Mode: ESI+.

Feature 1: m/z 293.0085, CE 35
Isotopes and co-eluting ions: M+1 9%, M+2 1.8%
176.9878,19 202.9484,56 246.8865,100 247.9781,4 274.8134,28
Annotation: Likely inorganic or metal-containing ion. A better scan would help confirm this. (p = 0.78). Eluted at 433 s.

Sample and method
Listed for the study as a whole: Jatropha curcas, blank sample
Instrument: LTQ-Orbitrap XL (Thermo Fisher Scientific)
Sample: isolate: KDRI2022_SE15_JC0004; tissue: fruit; dev stage: stage 4; organism: Jatropha curcas
Study: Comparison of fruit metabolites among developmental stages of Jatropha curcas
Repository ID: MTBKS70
